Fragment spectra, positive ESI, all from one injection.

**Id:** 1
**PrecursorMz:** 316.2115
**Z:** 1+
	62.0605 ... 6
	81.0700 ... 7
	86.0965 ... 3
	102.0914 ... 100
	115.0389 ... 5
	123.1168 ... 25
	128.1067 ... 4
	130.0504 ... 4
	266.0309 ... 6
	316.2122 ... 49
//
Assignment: C16H30NO5+; most likely C16H29NO5 as [M+H]+. No structure assigned. Likely class: Fatty Acyls. Confidence 0.88. Elutes at 101 s.
Candidates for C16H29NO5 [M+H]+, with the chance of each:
- COC(=O)CCC(=O)OCCN1C(C)(C)CC(O)CC1(C)C, p=11%
- CC1(C)CC(OC(=O)CCCC(=O)O)CC(C)(C)N1CCO (in silico), p=3%
- COC(=O)CCC(=O)OC1CC(C)(C)N(CCO)C(C)(C)C1 (in silico), p=3%
- none of these, p=83%
Peak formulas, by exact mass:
- 316.2122 C16H30NO5+ precursor
- 123.1168 C9H15+
- 115.0389 C5H7O3+
- 102.0914 C5H12NO+
- 81.0700 C6H9+
- 62.0605 C2H8NO+

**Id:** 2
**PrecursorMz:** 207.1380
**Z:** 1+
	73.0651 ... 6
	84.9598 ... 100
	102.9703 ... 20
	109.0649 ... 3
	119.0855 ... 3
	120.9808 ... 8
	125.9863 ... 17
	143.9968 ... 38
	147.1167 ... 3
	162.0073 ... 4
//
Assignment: Composition C13H19O2+; not identified further. A better scan would help confirm this. Much of the strong signal is not assigned to this ion. Elutes at 130 s.

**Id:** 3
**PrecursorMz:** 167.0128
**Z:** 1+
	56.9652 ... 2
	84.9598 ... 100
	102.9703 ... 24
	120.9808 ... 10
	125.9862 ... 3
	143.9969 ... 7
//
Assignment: Likely inorganic or metal-containing ion. Confidence 0.80. Elutes at 125 s.

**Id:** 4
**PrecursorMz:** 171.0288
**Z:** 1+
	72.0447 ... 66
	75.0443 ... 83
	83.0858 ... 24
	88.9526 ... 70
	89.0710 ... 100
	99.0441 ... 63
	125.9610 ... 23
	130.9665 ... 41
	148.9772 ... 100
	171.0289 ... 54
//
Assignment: Composition C7H7O5+; not identified further. A better scan would help confirm this. Much of the strong signal is not assigned to this ion. Elutes at 100 s.

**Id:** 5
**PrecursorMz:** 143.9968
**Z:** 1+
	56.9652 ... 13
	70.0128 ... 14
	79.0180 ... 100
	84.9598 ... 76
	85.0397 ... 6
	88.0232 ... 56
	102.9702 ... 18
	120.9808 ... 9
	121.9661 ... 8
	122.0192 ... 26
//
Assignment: By mass alone: 79.0180 C5H3O+. No formula scored well. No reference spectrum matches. Elutes at 137 s.

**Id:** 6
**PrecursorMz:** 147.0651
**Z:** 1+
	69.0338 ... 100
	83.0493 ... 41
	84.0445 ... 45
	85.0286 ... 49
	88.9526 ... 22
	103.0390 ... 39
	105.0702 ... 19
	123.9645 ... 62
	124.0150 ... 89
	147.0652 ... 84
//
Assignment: Composition C6H11O4+; not identified further. Elutes at 128 s.

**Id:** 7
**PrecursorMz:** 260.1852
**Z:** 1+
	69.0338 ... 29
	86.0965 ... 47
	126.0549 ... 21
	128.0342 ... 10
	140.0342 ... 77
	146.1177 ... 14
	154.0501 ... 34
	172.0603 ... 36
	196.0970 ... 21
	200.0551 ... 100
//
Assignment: Composition C13H26NO4+; not identified further. A better scan would help confirm this. Elutes at 135 s.

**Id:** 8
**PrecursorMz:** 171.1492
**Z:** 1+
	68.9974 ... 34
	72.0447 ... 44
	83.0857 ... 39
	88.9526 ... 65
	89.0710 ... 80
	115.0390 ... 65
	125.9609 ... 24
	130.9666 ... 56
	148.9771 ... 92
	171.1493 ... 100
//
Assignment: C9H19N2O+; most likely C9H18N2O as [M+H]+. No structure assigned. Much of the strong signal is not assigned to this ion. Elutes at 105 s.

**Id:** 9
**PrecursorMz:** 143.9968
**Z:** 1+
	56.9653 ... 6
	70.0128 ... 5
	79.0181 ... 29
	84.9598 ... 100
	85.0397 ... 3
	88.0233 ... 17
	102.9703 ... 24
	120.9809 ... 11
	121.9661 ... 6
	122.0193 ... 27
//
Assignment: Likely inorganic or metal-containing ion. A better scan would help confirm this. Confidence 0.78. Elutes at 113 s.

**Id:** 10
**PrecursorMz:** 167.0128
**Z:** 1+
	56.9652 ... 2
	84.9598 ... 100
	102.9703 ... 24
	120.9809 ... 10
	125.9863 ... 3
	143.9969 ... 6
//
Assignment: Likely inorganic or metal-containing ion. Confidence 0.80. Elutes at 114 s.

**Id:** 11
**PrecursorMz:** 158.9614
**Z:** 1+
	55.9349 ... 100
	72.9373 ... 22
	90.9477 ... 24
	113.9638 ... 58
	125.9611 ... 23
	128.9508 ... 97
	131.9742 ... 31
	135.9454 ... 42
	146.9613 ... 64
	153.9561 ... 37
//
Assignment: Likely inorganic or metal-containing ion. Confidence 0.80. Elutes at 109 s.

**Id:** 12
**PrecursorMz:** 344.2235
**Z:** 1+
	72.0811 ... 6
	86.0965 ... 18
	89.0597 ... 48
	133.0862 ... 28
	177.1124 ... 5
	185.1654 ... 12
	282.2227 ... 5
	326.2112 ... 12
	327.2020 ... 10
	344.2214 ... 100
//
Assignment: Tentative composition C21H30NO3+. Confidence 0.62. Elutes at 129 s.
Peak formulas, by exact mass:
- 344.2214 C21H30NO3+ precursor
- 326.2112 C21H28NO2+
- 282.2227 C20H28N+
- 86.0965 C5H12N+
- 72.0811 C4H10N+

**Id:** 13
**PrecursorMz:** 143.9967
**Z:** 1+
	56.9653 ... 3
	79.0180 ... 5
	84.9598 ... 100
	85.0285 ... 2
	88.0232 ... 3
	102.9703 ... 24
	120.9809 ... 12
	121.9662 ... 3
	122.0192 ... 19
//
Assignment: Likely inorganic or metal-containing ion. Confidence 0.80. Elutes at 91 s.

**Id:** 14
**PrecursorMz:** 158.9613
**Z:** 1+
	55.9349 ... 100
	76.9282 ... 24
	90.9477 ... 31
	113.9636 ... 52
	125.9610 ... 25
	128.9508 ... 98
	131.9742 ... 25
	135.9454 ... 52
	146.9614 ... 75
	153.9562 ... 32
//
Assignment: Likely inorganic or metal-containing ion. Confidence 0.80. Elutes at 138 s.

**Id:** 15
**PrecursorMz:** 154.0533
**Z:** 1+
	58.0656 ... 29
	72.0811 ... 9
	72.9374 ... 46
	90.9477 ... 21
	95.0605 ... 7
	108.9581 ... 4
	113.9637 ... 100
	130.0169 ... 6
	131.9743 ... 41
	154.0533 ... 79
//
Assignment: By mass alone: 72.0811 C4H10N+, 58.0656 C3H8N+. No formula scored well. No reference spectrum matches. Elutes at 85 s.

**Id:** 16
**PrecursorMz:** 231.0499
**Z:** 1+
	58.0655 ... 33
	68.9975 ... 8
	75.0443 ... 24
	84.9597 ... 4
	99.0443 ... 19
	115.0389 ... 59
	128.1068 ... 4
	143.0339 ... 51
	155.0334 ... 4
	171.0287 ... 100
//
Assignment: C9H11O7+; most likely C9H10O7 as [M+H]+. No structure assigned. Confidence 0.90. Elutes at 85 s.
Candidates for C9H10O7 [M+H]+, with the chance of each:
- dimethyl (2S)-4-methoxy-5-oxo-2H-furan-2,3-dicarboxylate, COC(=O)C1=C(OC)C(=O)OC1C(=O)OC, p=11%
- COC(=O)C1=CC(=O)OC1(OC)C(=O)OC (in silico), p=3%
- none of these, p=86%
Peak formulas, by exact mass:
- 171.0287 C7H7O5+
- 143.0339 C6H7O4+
- 115.0389 C5H7O3+
- 99.0443 C5H7O2+
- 75.0443 C3H7O2+
- 68.9975 C3HO2+

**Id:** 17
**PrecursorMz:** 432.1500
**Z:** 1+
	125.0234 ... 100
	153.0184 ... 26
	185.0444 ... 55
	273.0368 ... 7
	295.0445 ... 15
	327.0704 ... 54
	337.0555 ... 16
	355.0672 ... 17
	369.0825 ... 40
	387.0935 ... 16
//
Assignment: Tentative composition C18H26NO11+. Confidence 0.51. Elutes at 84 s.
Peak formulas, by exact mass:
- 387.0935 C16H19O11+
- 369.0825 C16H17O10+
- 355.0672 C15H15O10+
- 337.0555 C15H13O9+
- 327.0704 C14H15O9+
- 185.0444 C8H9O5+
- 153.0184 C7H5O4+
- 125.0234 C6H5O3+

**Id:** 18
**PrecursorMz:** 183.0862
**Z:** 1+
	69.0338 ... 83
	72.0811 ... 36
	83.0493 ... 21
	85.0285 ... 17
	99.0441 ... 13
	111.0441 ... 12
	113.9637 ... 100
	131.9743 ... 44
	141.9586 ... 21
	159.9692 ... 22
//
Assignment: C6H15O6+; most likely C6H14O6 as [M+H]+. No structure assigned. Much of the strong signal is not assigned to this ion. Elutes at 110 s.

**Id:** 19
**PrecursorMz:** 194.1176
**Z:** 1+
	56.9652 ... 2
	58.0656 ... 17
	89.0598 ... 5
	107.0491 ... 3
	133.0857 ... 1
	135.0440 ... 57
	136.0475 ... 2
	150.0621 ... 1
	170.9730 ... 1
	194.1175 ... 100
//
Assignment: C11H16NO2+; most likely C11H16NO2 as [M]+. No structure assigned. Confidence 0.87. Elutes at 139 s.
Candidates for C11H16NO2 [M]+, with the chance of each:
- (4-carboxyphenyl)methyl-trimethylazanium, C[N+](C)(C)Cc1ccc(C(=O)O)cc1, p=57%
- (3-carboxyphenyl)methyl-trimethylazanium, C[N+](C)(C)Cc1cccc(C(=O)O)c1, p=6%
- none of these, p=37%
Peak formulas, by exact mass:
- 194.1175 C11H16NO2+ precursor
- 135.0440 C8H7O2+
- 107.0491 C7H7O+
- 58.0656 C3H8N+

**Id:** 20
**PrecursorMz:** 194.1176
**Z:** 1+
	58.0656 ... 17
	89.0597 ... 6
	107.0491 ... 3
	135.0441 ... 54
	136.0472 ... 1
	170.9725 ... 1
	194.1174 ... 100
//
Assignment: C11H16NO2+; most likely C11H16NO2 as [M]+. No structure assigned. Confidence 0.88. Elutes at 128 s.
Candidates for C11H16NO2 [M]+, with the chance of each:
- (4-carboxyphenyl)methyl-trimethylazanium, C[N+](C)(C)Cc1ccc(C(=O)O)cc1, p=57%
- (3-carboxyphenyl)methyl-trimethylazanium, C[N+](C)(C)Cc1cccc(C(=O)O)c1, p=6%
- none of these, p=37%
Peak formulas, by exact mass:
- 194.1174 C11H16NO2+ precursor
- 135.0441 C8H7O2+
- 107.0491 C7H7O+
- 58.0656 C3H8N+

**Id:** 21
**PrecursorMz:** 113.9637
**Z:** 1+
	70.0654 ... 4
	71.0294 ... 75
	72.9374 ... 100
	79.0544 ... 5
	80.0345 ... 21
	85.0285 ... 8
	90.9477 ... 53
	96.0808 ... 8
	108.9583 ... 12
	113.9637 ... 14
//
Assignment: Probably not a sample metabolite as such: iron adduct ion, FeC2H4NO+. Confidence 0.97. Elutes at 94 s.

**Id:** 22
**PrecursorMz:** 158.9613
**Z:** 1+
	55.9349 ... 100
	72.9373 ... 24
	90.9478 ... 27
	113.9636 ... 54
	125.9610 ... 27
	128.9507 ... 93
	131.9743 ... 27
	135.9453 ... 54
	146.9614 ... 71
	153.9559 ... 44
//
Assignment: Likely inorganic or metal-containing ion. Confidence 0.80. Elutes at 122 s.

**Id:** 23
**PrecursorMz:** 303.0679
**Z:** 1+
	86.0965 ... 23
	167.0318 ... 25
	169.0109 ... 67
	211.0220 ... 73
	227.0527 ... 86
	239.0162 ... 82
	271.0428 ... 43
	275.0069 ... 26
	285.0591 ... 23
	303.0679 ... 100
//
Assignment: Mass differences fit CH4O to 271.0428. By mass alone: 86.0965 C5H12N+. Commonly read as 86.0965 (leucine or isoleucine immonium), though other structures fit. No formula scored well. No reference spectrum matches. Elutes at 85 s.

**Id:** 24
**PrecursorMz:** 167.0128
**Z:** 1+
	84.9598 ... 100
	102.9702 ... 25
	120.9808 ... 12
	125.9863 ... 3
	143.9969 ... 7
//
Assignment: Likely inorganic or metal-containing ion. Confidence 0.80. Elutes at 136 s.

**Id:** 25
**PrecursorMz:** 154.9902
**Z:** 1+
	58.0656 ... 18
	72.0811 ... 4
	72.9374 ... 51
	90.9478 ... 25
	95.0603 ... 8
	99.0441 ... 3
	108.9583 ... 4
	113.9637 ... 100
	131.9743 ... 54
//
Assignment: Likely inorganic or metal-containing ion. Confidence 0.80. Elutes at 97 s.

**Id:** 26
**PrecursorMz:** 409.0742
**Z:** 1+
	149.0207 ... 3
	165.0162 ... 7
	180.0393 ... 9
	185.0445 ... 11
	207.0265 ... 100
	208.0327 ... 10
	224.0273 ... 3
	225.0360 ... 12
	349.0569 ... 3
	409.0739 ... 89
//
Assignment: Tentative composition C16H18NaO11+. Confidence 0.51. Elutes at 91 s.
Peak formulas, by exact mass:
- 409.0739 C16H18NaO11+ precursor
- 225.0360 C8H10NaO6+
- 207.0265 C8H8NaO5+
- 185.0445 C8H9O5+
- 165.0162 C6H6NaO4+

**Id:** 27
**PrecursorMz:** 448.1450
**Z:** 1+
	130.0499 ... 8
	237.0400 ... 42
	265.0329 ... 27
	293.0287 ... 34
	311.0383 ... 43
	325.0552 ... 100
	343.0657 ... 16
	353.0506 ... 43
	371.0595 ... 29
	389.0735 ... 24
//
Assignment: Mass differences fit C3H9N to 389.0735. By mass alone: 130.0499 C5H8NO3+. No formula scored well. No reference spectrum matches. Elutes at 103 s.

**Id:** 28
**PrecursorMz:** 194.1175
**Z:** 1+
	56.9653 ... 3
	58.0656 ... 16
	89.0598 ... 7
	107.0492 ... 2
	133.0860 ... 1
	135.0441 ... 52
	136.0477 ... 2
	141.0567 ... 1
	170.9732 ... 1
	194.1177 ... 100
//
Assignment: C11H16NO2+; most likely C11H16NO2 as [M]+. No structure assigned. Confidence 0.86. Elutes at 117 s.
Candidates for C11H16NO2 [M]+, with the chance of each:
- (4-carboxyphenyl)methyl-trimethylazanium, C[N+](C)(C)Cc1ccc(C(=O)O)cc1, p=57%
- (3-carboxyphenyl)methyl-trimethylazanium, C[N+](C)(C)Cc1cccc(C(=O)O)c1, p=6%
- none of these, p=37%
Peak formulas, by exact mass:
- 194.1177 C11H16NO2+ precursor
- 135.0441 C8H7O2+
- 58.0656 C3H8N+

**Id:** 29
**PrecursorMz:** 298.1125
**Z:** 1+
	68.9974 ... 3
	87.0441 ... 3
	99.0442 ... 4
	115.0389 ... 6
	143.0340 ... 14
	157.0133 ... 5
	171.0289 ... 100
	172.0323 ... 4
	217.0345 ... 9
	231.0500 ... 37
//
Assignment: C10H20NO9+; most likely C10H16O9 as [M+NH4]+. No structure assigned. This ion alone may not settle the call. Confidence 0.79. Elutes at 90 s.
Peak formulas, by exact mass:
- 231.0500 C9H11O7+
- 217.0345 C8H9O7+
- 171.0289 C7H7O5+
- 157.0133 C6H5O5+
- 143.0340 C6H7O4+
- 115.0389 C5H7O3+
- 99.0442 C5H7O2+

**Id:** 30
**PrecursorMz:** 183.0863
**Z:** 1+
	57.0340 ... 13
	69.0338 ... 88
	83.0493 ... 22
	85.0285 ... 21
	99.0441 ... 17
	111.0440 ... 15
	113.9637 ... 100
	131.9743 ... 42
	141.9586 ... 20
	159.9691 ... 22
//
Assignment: Composition C6H15O6+; not identified further. Confidence 1.00. Elutes at 87 s.
Peak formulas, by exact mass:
- 111.0440 C6H7O2+
- 99.0441 C5H7O2+
- 85.0285 C4H5O2+
- 83.0493 C5H7O+
- 69.0338 C4H5O+
- 57.0340 C3H5O+

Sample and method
Source given for the study: environmental samples
Acquired on: Q Exactive
Preparation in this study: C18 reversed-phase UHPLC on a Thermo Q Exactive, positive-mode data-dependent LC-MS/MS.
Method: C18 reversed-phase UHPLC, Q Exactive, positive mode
Project: EMP 500 Metabolomics
Keywords: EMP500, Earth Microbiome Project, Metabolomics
